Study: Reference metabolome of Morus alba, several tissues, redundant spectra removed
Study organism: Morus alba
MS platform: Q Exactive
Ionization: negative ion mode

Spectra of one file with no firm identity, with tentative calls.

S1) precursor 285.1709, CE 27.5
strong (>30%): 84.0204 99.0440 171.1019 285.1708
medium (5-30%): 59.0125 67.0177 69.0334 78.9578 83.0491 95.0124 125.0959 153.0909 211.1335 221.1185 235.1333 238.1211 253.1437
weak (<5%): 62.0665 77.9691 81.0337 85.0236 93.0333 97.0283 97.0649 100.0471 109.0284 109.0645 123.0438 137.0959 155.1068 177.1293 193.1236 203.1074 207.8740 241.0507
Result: Best ion formula, uncertain: C15H25O5-.

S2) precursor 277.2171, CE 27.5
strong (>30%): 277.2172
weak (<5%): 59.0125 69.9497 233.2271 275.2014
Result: The ion is C18H29O2-.

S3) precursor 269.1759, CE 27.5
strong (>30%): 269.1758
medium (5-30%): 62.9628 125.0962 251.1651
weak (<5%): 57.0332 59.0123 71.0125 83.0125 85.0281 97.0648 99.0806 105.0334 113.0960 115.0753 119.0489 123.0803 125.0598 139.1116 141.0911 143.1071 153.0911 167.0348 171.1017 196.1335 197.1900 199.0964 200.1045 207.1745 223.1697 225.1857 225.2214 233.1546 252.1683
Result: The ion is C15H25O4-.

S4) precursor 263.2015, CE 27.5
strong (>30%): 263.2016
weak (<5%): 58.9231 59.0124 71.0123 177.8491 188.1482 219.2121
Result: C17H27O2-; most likely C17H28O2 as [M-H]-. No structure assigned.

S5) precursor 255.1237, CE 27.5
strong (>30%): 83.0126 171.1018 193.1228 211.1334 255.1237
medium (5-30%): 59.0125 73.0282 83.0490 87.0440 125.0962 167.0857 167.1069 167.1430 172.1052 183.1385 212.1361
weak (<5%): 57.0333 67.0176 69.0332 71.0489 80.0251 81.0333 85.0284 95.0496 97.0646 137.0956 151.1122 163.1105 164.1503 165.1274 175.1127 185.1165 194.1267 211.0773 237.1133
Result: Best ion formula, uncertain: C13H19O5-. This spectrum alone may not be enough to confirm it.
Peaks: 255.1237: C13H19O5- (precursor); 211.1334: C12H19O3- (CO2 lost); 193.1228: C12H17O2- (CH2O3 lost); 183.1385: C11H19O2- (C2O3 lost); 175.1127: C12H15O- (CH4O4 lost)

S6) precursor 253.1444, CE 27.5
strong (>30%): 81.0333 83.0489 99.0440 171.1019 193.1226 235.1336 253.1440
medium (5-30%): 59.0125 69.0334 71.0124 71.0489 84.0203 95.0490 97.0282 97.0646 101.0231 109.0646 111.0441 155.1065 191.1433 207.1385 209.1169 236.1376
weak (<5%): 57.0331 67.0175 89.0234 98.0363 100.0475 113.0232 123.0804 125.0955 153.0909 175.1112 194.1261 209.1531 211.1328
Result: Best ion formula, uncertain: C14H21O4-. This spectrum alone may not be enough to confirm it.

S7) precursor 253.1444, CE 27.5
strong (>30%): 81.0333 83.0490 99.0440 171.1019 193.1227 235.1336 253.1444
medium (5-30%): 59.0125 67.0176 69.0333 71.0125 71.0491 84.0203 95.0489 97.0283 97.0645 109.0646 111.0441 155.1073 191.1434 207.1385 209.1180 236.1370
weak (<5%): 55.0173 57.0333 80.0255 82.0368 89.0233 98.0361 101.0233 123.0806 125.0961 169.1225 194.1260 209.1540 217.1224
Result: Best ion formula, uncertain: C14H21O4-. This spectrum alone may not be enough to confirm it.

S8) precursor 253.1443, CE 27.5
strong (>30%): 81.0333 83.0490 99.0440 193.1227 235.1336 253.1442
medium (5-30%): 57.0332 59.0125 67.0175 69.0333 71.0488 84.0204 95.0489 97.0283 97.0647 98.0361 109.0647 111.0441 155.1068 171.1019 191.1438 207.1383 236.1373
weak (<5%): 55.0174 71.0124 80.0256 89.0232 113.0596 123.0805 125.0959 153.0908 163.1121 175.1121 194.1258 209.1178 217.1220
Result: Losses from the precursor: H2O to 235.1336, C2H4O2 to 193.1227.

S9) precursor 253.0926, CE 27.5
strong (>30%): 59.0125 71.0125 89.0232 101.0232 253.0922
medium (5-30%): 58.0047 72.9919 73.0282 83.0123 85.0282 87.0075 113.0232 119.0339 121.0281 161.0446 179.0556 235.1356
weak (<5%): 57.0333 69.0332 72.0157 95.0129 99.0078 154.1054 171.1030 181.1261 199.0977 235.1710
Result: Best ion formula, uncertain: C9H17O8-. This spectrum alone may not be enough to confirm it.

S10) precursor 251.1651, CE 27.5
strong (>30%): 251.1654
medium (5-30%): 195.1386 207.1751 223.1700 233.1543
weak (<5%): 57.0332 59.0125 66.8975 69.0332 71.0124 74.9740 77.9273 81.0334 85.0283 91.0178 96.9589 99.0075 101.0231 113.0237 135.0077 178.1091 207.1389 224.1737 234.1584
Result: Best ion formula, uncertain: C15H23O3-. This spectrum alone may not be enough to confirm it.
Peaks: 251.1654: C15H23O3- (precursor); 233.1543: C15H21O2- (H2O lost); 223.1700: C14H23O2- (CO lost); 207.1751: C14H23O- (CO2 lost); 207.1389: C13H19O2- (C2H4O lost); 195.1386: C12H19O2- (C3H4O lost); 113.0237: C5H5O3- (C10H18 lost)

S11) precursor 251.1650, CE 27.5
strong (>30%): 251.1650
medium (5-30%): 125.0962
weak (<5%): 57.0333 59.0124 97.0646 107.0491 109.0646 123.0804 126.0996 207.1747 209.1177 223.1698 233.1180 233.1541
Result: Best ion formula, uncertain: C15H23O3-. This spectrum alone may not be enough to confirm it.

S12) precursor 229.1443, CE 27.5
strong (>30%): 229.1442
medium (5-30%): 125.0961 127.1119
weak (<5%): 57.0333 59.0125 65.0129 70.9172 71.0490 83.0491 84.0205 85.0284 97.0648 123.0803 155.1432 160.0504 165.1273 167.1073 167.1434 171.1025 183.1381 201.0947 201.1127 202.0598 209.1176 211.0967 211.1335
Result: Losses from the precursor: H2O to 211.1335, C2H4 to 201.1127, CH2O2 to 183.1381, C2H2O3 to 155.1432. Fragments with one fitting formula: 171.1025 C9H15O3-.

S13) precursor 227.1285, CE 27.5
strong (>30%): 209.1177
medium (5-30%): 83.0490 163.1119 165.1275 210.1211
weak (<5%): 80.0254 84.0204 227.1283
Result: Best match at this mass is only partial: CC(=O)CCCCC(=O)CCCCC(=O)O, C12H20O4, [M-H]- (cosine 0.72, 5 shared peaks). Ranked ion formulas (unconfirmed): C12H19O4- (score 0.93, explains 0%). Losses from the precursor: H2O to 209.1177.

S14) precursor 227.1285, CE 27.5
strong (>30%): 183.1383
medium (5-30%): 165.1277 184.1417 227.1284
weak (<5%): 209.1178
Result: Best ion formula, uncertain: C12H19O4-. This spectrum alone may not be enough to confirm it.

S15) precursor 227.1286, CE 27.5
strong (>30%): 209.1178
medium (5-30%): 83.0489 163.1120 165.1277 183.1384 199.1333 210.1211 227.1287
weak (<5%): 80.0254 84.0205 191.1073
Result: Best ion formula, uncertain: C12H19O4-. This spectrum alone may not be enough to confirm it.
Peaks: 227.1287: C12H19O4- (precursor); 209.1178: C12H17O3- (H2O lost); 199.1333: C11H19O3- (CO lost); 183.1384: C11H19O2- (CO2 lost)
